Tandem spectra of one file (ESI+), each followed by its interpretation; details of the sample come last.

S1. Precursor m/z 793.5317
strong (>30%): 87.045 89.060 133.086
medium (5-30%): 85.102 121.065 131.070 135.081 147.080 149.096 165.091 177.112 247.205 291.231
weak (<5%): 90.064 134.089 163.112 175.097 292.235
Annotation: [M+H]+ of C41H76O14; a weak lead is CCCCCCCCCc1ccc(OCCOCCOCCOCCOCCOCCOCCOCCOCCOCCOCCOCCOCCO)cc1 or something close to it. Class: Phenol ethers. tR 5.5 min.
Fragment ions: 85.102 = C6H13+ | 87.045 = C4H7O2+ | 89.060 = C4H9O2+ | 121.065 = C8H9O+ | 131.070 = C6H11O3+ | 135.081 = C9H11O+ | 147.080 = C10H11O+ | 149.096 = C10H13O+ | 163.112 = C11H15O+ | 165.091 = C10H13O2+ | 175.097 = C8H15O4+ | 177.112 = C8H17O4+ | 247.205 = C17H27O+ | 291.231 = C19H31O2+
Ranked candidates for C41H76O14 [M+H]+: CCCCCCCCCc1ccc(OCCOCCOCCOCCOCCOCCOCCOCCOCCOCCOCCOCCOCCO)cc1 31% | CCC(C)CCC(CC)c1ccc(OCCOCCOCCOCCOCCOCCOCCOCCOCCOCCOCCOCCOCCO)cc1 5% | CCCCCCC(C)(C)c1ccc(OCCOCCOCCOCCOCCOCCOCCOCCOCCOCCOCCOCCOCCO)cc1 3% | something else 61%

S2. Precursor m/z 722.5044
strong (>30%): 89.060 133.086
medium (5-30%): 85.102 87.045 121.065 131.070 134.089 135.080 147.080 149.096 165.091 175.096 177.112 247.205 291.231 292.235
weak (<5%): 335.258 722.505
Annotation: [M+NH4]+ of C37H68O12; a weak lead is CCCCCCCCCc1ccc(OCCOCCOCCOCCOCCOCCOCCOCCOCCOCCOCCO)cc1 or something close to it. Class: Phenol ethers. tR 5.5 min.
Fragment ions: 85.102 = C6H13+ | 87.045 = C4H7O2+ | 89.060 = C4H9O2+ | 121.065 = C8H9O+ | 131.070 = C6H11O3+ | 135.080 = C9H11O+ | 147.080 = C10H11O+ | 149.096 = C10H13O+ | 165.091 = C10H13O2+ | 175.096 = C8H15O4+ | 177.112 = C8H17O4+ | 247.205 = C17H27O+ | 291.231 = C19H31O2+ | 335.258 = C21H35O3+ | 722.505 = C37H72NO12+ (precursor)
Ranked candidates for C37H68O12 [M+NH4]+: CCCCCCCCCc1ccc(OCCOCCOCCOCCOCCOCCOCCOCCOCCOCCOCCO)cc1 37% | CCCCCCC(C)(C)c1ccc(OCCOCCOCCOCCOCCOCCOCCOCCOCCOCCOCCO)cc1 11% | CCC(C)CCC(CC)c1ccc(OCCOCCOCCOCCOCCOCCOCCOCCOCCOCCOCCO)cc1 6% | something else 46%

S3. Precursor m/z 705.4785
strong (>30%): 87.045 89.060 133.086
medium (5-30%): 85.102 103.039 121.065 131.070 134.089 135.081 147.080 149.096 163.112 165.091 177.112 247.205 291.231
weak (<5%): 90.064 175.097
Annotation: [M+H]+ of C37H68O12; a weak lead is CCCCCCCCCc1ccc(OCCOCCOCCOCCOCCOCCOCCOCCOCCOCCOCCO)cc1 or something close to it. tR 5.5 min.
Fragment ions: 85.102 = C6H13+ | 87.045 = C4H7O2+ | 89.060 = C4H9O2+ | 103.039 = C4H7O3+ | 121.065 = C8H9O+ | 131.070 = C6H11O3+ | 135.081 = C9H11O+ | 147.080 = C10H11O+ | 149.096 = C10H13O+ | 163.112 = C11H15O+ | 165.091 = C10H13O2+ | 175.097 = C8H15O4+ | 177.112 = C8H17O4+ | 247.205 = C17H27O+ | 291.231 = C19H31O2+
Ranked candidates for C37H68O12 [M+H]+: CCCCCCCCCc1ccc(OCCOCCOCCOCCOCCOCCOCCOCCOCCOCCOCCO)cc1 38% | CCCCCCC(C)(C)c1ccc(OCCOCCOCCOCCOCCOCCOCCOCCOCCOCCOCCO)cc1 4% | CCC(C)CCC(CC)c1ccc(OCCOCCOCCOCCOCCOCCOCCOCCOCCOCCOCCO)cc1 3% | something else 55%

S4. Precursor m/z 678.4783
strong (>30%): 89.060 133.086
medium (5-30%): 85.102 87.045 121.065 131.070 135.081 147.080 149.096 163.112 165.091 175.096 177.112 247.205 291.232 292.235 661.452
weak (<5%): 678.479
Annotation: [M+NH4]+ of C35H64O11; a weak lead is CCCCCCCCCc1ccc(OCCOCCOCCOCCOCCOCCOCCOCCOCCOCCO)cc1 or something close to it. Class: Phenol ethers. tR 5.5 min.
Fragment ions: 85.102 = C6H13+ | 87.045 = C4H7O2+ | 89.060 = C4H9O2+ | 121.065 = C8H9O+ | 131.070 = C6H11O3+ | 135.081 = C9H11O+ | 147.080 = C10H11O+ | 149.096 = C10H13O+ | 163.112 = C11H15O+ | 165.091 = C10H13O2+ | 175.096 = C8H15O4+ | 177.112 = C8H17O4+ | 247.205 = C17H27O+ | 291.232 = C19H31O2+ | 661.452 = C35H65O11+ | 678.479 = C35H68NO11+ (precursor)
Ranked candidates for C35H64O11 [M+NH4]+: CCCCCCCCCc1ccc(OCCOCCOCCOCCOCCOCCOCCOCCOCCOCCO)cc1 18% | CCCCCCC(C)(C)c1ccc(OCCOCCOCCOCCOCCOCCOCCOCCOCCOCCO)cc1 14% | CC(C)CC(C)CC(C)c1ccc(OCCOCCOCCOCCOCCOCCOCCOCCOCCOCCO)cc1 6% | something else 62%

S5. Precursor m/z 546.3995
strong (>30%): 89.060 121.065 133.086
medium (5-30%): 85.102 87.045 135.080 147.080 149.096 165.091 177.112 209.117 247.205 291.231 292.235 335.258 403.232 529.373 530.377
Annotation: [M+NH4]+ of C29H52O8; a weak lead is CCCCCCCCCc1ccc(OCCOCCOCCOCCOCCOCCOCCO)cc1 or something close to it. Class: Benzene and substituted derivatives. tR 5.5 min.
Fragment ions: 85.102 = C6H13+ | 87.045 = C4H7O2+ | 121.065 = C8H9O+ | 135.080 = C9H11O+ | 147.080 = C10H11O+ | 149.096 = C10H13O+ | 165.091 = C10H13O2+ | 209.117 = C12H17O3+ | 247.205 = C17H27O+ | 291.231 = C19H31O2+ | 403.232 = C20H35O8+ | 529.373 = C29H53O8+
Ranked candidates for C29H52O8 [M+NH4]+: CCCCCCCCCc1ccc(OCCOCCOCCOCCOCCOCCOCCO)cc1 22% | CCCCCCC(C)(C)c1ccc(OCCOCCOCCOCCOCCOCCOCCO)cc1 18% | something else 60%

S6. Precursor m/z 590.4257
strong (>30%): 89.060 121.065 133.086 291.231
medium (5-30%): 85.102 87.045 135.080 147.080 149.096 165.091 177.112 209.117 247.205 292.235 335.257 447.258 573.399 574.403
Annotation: [M+NH4]+ of C31H56O9; a weak lead is CCCCCCCCCc1ccc(OCCOCCOCCOCCOCCOCCOCCOCCO)cc1 or something close to it. Class: Phenol ethers. tR 5.5 min.
Fragment ions: 85.102 = C6H13+ | 87.045 = C4H7O2+ | 121.065 = C8H9O+ | 135.080 = C9H11O+ | 147.080 = C10H11O+ | 149.096 = C10H13O+ | 165.091 = C10H13O2+ | 209.117 = C12H17O3+ | 247.205 = C17H27O+ | 291.231 = C19H31O2+ | 447.258 = C22H39O9+ | 573.399 = C31H57O9+
Ranked candidates for C31H56O9 [M+NH4]+: CCCCCCCCCc1ccc(OCCOCCOCCOCCOCCOCCOCCOCCO)cc1 30% | CCCCCCC(C)(C)c1ccc(OCCOCCOCCOCCOCCOCCOCCOCCO)cc1 20% | something else 50%

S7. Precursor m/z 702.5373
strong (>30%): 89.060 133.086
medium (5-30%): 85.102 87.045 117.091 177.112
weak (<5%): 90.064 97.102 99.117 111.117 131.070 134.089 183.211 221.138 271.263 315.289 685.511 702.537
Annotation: Ion C35H76NO12+, likely [M+NH4]+ of C35H72O12; structure open. tR 5.5 min.
Fragment ions: 85.102 = C6H13+ | 87.045 = C4H7O2+ | 89.060 = C4H9O2+ | 99.117 = C7H15+ | 117.091 = C6H13O2+ | 131.070 = C6H11O3+ | 177.112 = C8H17O4+ | 183.211 = C13H27+ | 221.138 = C10H21O5+ | 685.511 = C35H73O12+ | 702.537 = C35H76NO12+ (precursor)
Ranked candidates for C35H72O12 [M+NH4]+: CCCCCCCCCCCCCOCCOCCOCCOCCOCCOCCOCCOCCOCCOCCOCCO 47% | CC(C)CCCCCCCCCCOCCOCCOCCOCCOCCOCCOCCOCCOCCOCCOCCO 4% | something else 49%

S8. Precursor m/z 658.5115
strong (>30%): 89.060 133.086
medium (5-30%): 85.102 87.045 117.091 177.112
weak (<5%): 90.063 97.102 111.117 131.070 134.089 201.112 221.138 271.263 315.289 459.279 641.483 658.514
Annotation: [M+NH4]+ of C33H68O11; a weak lead is C13-Alcohol-10-ethoxylate, CCCCCCCCCCCCCOCCOCCOCCOCCOCCOCCOCCOCCOCCOCCO or something close to it. Class: Organooxygen compounds. tR 5.6 min.
Fragment ions: 85.102 = C6H13+ | 87.045 = C4H7O2+ | 89.060 = C4H9O2+ | 97.102 = C7H13+ | 117.091 = C6H13O2+ | 177.112 = C8H17O4+ | 271.263 = C17H35O2+ | 459.279 = C20H43O11+ | 658.514 = C33H72NO11+ (precursor)
Ranked candidates for C33H68O11 [M+NH4]+: C13-Alcohol-10-ethoxylate, CCCCCCCCCCCCCOCCOCCOCCOCCOCCOCCOCCOCCOCCOCCO 41% | CC(C)CCCCCCCCCCOCCOCCOCCOCCOCCOCCOCCOCCOCCOCCO 5% | something else 54%

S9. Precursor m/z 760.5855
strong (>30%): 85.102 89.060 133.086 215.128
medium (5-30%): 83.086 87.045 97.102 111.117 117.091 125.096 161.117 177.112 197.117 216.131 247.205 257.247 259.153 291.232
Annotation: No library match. No confident formula. Fragments with one fitting formula: 125.096 C8H13O+, 117.091 C6H13O2+, 111.117 C8H15+, 97.102 C7H13+, 89.060 C4H9O2+, 87.045 C4H7O2+, 85.102 C6H13+, 83.086 C6H11+. Often a marker: 89.060 (polyethylene glycol unit); isomers are possible. tR 5.6 min.

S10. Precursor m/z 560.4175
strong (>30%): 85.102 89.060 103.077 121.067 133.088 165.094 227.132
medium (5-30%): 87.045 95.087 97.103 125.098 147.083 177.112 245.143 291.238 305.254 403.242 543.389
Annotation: Composition C30H58NO8+; not identified further. A better scan would help confirm this. tR 5.6 min.
Fragment ions: 85.102 = C6H13+ | 227.132 = C15H17NO+• | 543.389 = C30H55O8+

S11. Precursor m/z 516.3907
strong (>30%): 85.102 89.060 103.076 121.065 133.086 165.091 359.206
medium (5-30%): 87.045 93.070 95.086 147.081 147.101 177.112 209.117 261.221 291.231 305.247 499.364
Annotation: Best ion formula, uncertain: C28H54NO7+. A better scan would help confirm this. tR 5.6 min.
Fragment ions: 85.102 = C6H13+ | 87.045 = C4H7O2+ | 93.070 = C7H9+ | 95.086 = C7H11+ | 103.076 = C5H11O2+ | 121.065 = C8H9O+ | 147.081 = C10H11O+ | 147.101 = C7H15O3+ | 165.091 = C10H13O2+ | 209.117 = C12H17O3+ | 261.221 = C18H29O+ | 359.206 = C18H31O7+ | 499.364 = C28H51O7+
Ranked candidates for C28H50O7 [M+NH4]+: CCCCCCCCCCc1ccc(OCCOCCOCCOCCOCCOCCO)cc1 19% | something else 81%

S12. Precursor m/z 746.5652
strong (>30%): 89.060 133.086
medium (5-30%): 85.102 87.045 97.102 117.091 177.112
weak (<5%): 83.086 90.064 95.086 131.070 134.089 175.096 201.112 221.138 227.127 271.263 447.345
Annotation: Ion C37H80NO13+, likely [M+NH4]+ of C37H76O13; structure open. Class: Organooxygen compounds. tR 5.6 min.
Fragment ions: 85.102 = C6H13+ | 87.045 = C4H7O2+ | 89.060 = C4H9O2+ | 97.102 = C7H13+ | 117.091 = C6H13O2+ | 131.070 = C6H11O3+ | 177.112 = C8H17O4+
Ranked candidates for C37H76O13 [M+NH4]+: CCCCCCCCCCCCCOCCOCCOCCOCCOCCOCCOCCOCCOCCOCCOCCOCCO 46% | CC(C)CCCCCCCCCCOCCOCCOCCOCCOCCOCCOCCOCCOCCOCCOCCOCCO 4% | something else 50%

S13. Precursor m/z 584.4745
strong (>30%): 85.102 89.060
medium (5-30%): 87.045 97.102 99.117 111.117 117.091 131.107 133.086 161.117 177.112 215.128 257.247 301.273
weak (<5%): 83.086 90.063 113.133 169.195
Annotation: [M+NH4]+ of C30H62O9; a weak lead is CCCCCCCCOCCOCCOCCOCCOCCOCCOCCOCCOCCCCCC or something close to it. Class: Organooxygen compounds. tR 5.7 min.
Fragment ions: 83.086 = C6H11+ | 85.102 = C6H13+ | 87.045 = C4H7O2+ | 89.060 = C4H9O2+ | 97.102 = C7H13+ | 99.117 = C7H15+ | 111.117 = C8H15+ | 113.133 = C8H17+ | 117.091 = C6H13O2+ | 131.107 = C7H15O2+ | 161.117 = C8H17O3+ | 169.195 = C12H25+ | 177.112 = C8H17O4+ | 215.128 = C11H19O4+ | 257.247 = C16H33O2+ | 301.273 = C18H37O3+

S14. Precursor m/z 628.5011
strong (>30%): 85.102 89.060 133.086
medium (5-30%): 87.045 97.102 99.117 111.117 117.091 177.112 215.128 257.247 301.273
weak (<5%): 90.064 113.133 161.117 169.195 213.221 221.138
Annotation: [M+NH4]+ of C32H66O10; a weak lead is CCCCCCCCCCCCCCOCCOCCOCCOCCOCCOCCOCCOCCOCCO or something close to it. Class: Organooxygen compounds. tR 5.7 min.
Fragment ions: 85.102 = C6H13+ | 87.045 = C4H7O2+ | 89.060 = C4H9O2+ | 97.102 = C7H13+ | 99.117 = C7H15+ | 111.117 = C8H15+ | 113.133 = C8H17+ | 117.091 = C6H13O2+ | 161.117 = C8H17O3+ | 169.195 = C12H25+ | 177.112 = C8H17O4+ | 213.221 = C14H29O+ | 215.128 = C11H19O4+ | 221.138 = C10H21O5+ | 257.247 = C16H33O2+ | 301.273 = C18H37O3+

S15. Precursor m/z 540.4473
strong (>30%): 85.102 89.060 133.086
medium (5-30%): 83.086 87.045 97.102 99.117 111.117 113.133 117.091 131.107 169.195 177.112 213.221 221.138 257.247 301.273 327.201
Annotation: [M+NH4]+ of C28H58O8; a weak lead is CCCCCCCCCCCCCCOCCOCCOCCOCCOCCOCCOCCO or something close to it. Class: Organooxygen compounds. tR 5.7 min.
Fragment ions: 83.086 = C6H11+ | 85.102 = C6H13+ | 87.045 = C4H7O2+ | 97.102 = C7H13+ | 99.117 = C7H15+ | 111.117 = C8H15+ | 113.133 = C8H17+ | 117.091 = C6H13O2+ | 131.107 = C7H15O2+ | 169.195 = C12H25+ | 213.221 = C14H29O+ | 257.247 = C16H33O2+ | 327.201 = C14H31O8+
Ranked candidates for C28H58O8 [M+NH4]+: CCCCCCCCCCCCCCOCCOCCOCCOCCOCCOCCOCCO 16% | CCCCCCCCCCCCOCC(C)OCC(C)OCCOCCOCCOCCOCCO 6% | something else 78%

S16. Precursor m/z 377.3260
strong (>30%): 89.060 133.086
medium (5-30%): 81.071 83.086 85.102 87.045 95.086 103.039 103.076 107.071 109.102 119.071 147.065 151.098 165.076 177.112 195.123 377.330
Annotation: [M+H]+ of C21H44O5; a weak lead is 2-[2-[2-(2-tridecoxyethoxy)ethoxy]ethoxy]ethanol, CCCCCCCCCCCCCOCCOCCOCCOCCO or something close to it. Class: Organooxygen compounds. tR 5.7 min.
Fragment ions: 83.086 = C6H11+ | 85.102 = C6H13+ | 87.045 = C4H7O2+ | 95.086 = C7H11+ | 103.039 = C4H7O3+ | 103.076 = C5H11O2+ | 107.071 = C4H11O3+ | 109.102 = C8H13+ | 119.071 = C5H11O3+ | 147.065 = C6H11O4+ | 165.076 = C6H13O5+ | 195.123 = C8H19O5+ | 377.330 = C21H45O5+ (precursor)
Ranked candidates for C21H44O5 [M+H]+: 2-[2-[2-(2-tridecoxyethoxy)ethoxy]ethoxy]ethanol, CCCCCCCCCCCCCOCCOCCOCCOCCO 59% | something else 41%

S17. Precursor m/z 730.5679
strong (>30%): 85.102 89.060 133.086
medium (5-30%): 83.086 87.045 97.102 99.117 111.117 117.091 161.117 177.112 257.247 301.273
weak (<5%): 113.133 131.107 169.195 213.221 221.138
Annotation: [M+NH4]+ of C37H76O12; a weak lead is CCCCCCCCCCCCCCCOCCOCCOCCOCCOCCOCCOCCOCCOCCOCCOCCO or something close to it. Class: Organooxygen compounds. tR 5.7 min.
Fragment ions: 83.086 = C6H11+ | 85.102 = C6H13+ | 87.045 = C4H7O2+ | 89.060 = C4H9O2+ | 97.102 = C7H13+ | 99.117 = C7H15+ | 111.117 = C8H15+ | 113.133 = C8H17+ | 117.091 = C6H13O2+ | 131.107 = C7H15O2+ | 161.117 = C8H17O3+ | 169.195 = C12H25+ | 177.112 = C8H17O4+ | 213.221 = C14H29O+ | 221.138 = C10H21O5+ | 257.247 = C16H33O2+ | 301.273 = C18H37O3+
Ranked candidates for C37H76O12 [M+NH4]+: CCCCCCCCCCCCCCCOCCOCCOCCOCCOCCOCCOCCOCCOCCOCCOCCO 41% | something else 59%

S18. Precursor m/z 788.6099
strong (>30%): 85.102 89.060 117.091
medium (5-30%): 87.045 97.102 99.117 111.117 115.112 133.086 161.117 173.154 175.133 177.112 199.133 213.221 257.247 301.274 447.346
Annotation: [M+NH4]+ of C40H82O13; a weak lead is CCCCCCCCCCCCCCCCOCCOCCOCCOCCOCCOCCOCCOCCOCCOCCOCCOCCO or something close to it. Class: Organooxygen compounds. tR 5.8 min.
Fragment ions: 85.102 = C6H13+ | 87.045 = C4H7O2+ | 89.060 = C4H9O2+ | 97.102 = C7H13+ | 99.117 = C7H15+ | 111.117 = C8H15+ | 115.112 = C7H15O+ | 117.091 = C6H13O2+ | 161.117 = C8H17O3+ | 173.154 = C10H21O2+ | 175.133 = C9H19O3+ | 177.112 = C8H17O4+ | 199.133 = C11H19O3+ | 213.221 = C14H29O+ | 257.247 = C16H33O2+ | 301.274 = C18H37O3+
Ranked candidates for C40H82O13 [M+NH4]+: CCCCCCCCCCCCCCCCOCCOCCOCCOCCOCCOCCOCCOCCOCCOCCOCCOCCO 38% | CCCCCCCCC(CCCCCC)COCCOCCOCCOCCOCCOCCOCCOCCOCCOCCOCCOCCO 5% | CCCCCCCCCCCCC(CC)COCCOCCOCCOCCOCCOCCOCCOCCOCCOCCOCCOCCO 4% | something else 53%

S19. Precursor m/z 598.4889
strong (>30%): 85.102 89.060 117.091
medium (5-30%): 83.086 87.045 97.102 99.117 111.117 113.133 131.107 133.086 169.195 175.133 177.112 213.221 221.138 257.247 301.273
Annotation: Ion C31H68NO9+, likely [M+NH4]+ of C31H64O9; structure open. Class: Organooxygen compounds. tR 5.8 min.
Fragment ions: 83.086 = C6H11+ | 85.102 = C6H13+ | 87.045 = C4H7O2+ | 97.102 = C7H13+ | 99.117 = C7H15+ | 111.117 = C8H15+ | 113.133 = C8H17+ | 117.091 = C6H13O2+ | 131.107 = C7H15O2+ | 169.195 = C12H25+ | 175.133 = C9H19O3+ | 213.221 = C14H29O+ | 257.247 = C16H33O2+ | 301.273 = C18H37O3+
Ranked candidates for C31H64O9 [M+NH4]+: CCCCCCCCCCCCOCCOCCOCCOCCOCCOCCOCCOCCOC(C)C 9% | CCCCCCCCCCCCOCC(C)OCC(C)OCC(C)OCCOCCOCCOCCOCCO 4% | something else 87%

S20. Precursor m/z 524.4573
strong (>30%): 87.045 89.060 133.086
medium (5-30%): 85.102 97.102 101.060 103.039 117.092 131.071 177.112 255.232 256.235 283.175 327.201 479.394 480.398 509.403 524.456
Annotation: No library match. No confident formula. Fragments with one fitting formula: 131.071 C6H11O3+, 117.092 C6H13O2+, 103.039 C4H7O3+, 101.060 C5H9O2+, 97.102 C7H13+, 89.060 C4H9O2+, 87.045 C4H7O2+, 85.102 C6H13+. Often a marker: 89.060 (polyethylene glycol unit); isomers are possible. tR 5.8 min.

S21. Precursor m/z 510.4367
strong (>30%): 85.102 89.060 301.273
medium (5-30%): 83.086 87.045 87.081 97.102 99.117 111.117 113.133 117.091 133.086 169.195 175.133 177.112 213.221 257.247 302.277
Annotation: [M+NH4]+ of C27H56O7; a weak lead is CCCCCCCCCCCCCCCOCCOCCOCCOCCOCCOCCO or something close to it. Class: Organooxygen compounds. tR 5.8 min.
Fragment ions: 83.086 = C6H11+ | 85.102 = C6H13+ | 87.045 = C4H7O2+ | 87.081 = C5H11O+ | 97.102 = C7H13+ | 99.117 = C7H15+ | 111.117 = C8H15+ | 113.133 = C8H17+ | 117.091 = C6H13O2+ | 169.195 = C12H25+ | 175.133 = C9H19O3+ | 213.221 = C14H29O+ | 257.247 = C16H33O2+

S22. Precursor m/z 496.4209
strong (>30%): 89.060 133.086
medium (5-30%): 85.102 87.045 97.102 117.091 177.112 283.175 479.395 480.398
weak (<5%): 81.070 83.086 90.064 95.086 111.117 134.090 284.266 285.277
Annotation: [M+NH4]+ of C26H54O7; a weak lead is 3,6,9,12,15,18-Hexaoxadotriacontan-1-ol, CCCCCCCCCCCCCCOCCOCCOCCOCCOCCOCCO or something close to it. tR 5.8 min.
Fragment ions: 85.102 = C6H13+ | 87.045 = C4H7O2+ | 97.102 = C7H13+ | 111.117 = C8H15+ | 117.091 = C6H13O2+ | 283.175 = C12H27O7+ | 479.395 = C26H55O7+
Ranked candidates for C26H54O7 [M+NH4]+: 3,6,9,12,15,18-Hexaoxadotriacontan-1-ol, CCCCCCCCCCCCCCOCCOCCOCCOCCOCCOCCO 58% | something else 42%

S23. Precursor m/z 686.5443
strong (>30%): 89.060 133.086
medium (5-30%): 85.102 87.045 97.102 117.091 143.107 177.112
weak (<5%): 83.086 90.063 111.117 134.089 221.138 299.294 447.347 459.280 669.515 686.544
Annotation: [M+NH4]+ of C35H72O11; a weak lead is CCCCCCCCCCCCCCCOCCOCCOCCOCCOCCOCCOCCOCCOCCOCCO or something close to it. Class: Organooxygen compounds. tR 5.8 min.
Fragment ions: 83.086 = C6H11+ | 85.102 = C6H13+ | 87.045 = C4H7O2+ | 89.060 = C4H9O2+ | 97.102 = C7H13+ | 117.091 = C6H13O2+ | 143.107 = C8H15O2+ | 177.112 = C8H17O4+ | 686.544 = C35H76NO11+ (precursor)
Ranked candidates for C35H72O11 [M+NH4]+: CCCCCCCCCCCCCCCOCCOCCOCCOCCOCCOCCOCCOCCOCCOCCO 52% | something else 48%

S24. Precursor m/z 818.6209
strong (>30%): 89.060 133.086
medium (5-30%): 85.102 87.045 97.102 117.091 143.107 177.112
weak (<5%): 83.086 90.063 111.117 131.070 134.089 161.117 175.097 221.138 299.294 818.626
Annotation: Ion C41H88NO14+, likely [M+NH4]+ of C41H84O14; structure open. tR 5.8 min.
Fragment ions: 83.086 = C6H11+ | 85.102 = C6H13+ | 87.045 = C4H7O2+ | 89.060 = C4H9O2+ | 97.102 = C7H13+ | 117.091 = C6H13O2+ | 131.070 = C6H11O3+ | 143.107 = C8H15O2+ | 177.112 = C8H17O4+ | 299.294 = C19H39O2+ | 818.626 = C41H88NO14+ (precursor)
Ranked candidates for C41H84O14 [M+NH4]+: CCCCCCCCCCCCCCCOCCOCCOCCOCCOCCOCCOCCOCCOCCOCCOCCOCCOCCO 50% | something else 50%

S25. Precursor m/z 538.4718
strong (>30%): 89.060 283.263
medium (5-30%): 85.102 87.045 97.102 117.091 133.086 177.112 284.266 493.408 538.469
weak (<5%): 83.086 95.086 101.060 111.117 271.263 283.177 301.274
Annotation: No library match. No confident formula. Fragments with one fitting formula: 117.091 C6H13O2+, 97.102 C7H13+, 89.060 C4H9O2+, 87.045 C4H7O2+, 85.102 C6H13+. Often a marker: 89.060 (polyethylene glycol unit); isomers are possible. tR 5.8 min.

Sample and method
Source given for the study: environmental samples
MS platform: Q Exactive
Preparation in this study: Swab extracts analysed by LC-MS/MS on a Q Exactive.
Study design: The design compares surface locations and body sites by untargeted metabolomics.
Material: car surface swab
Area: Driver
Dataset: MS Human habitat Group 3
Repository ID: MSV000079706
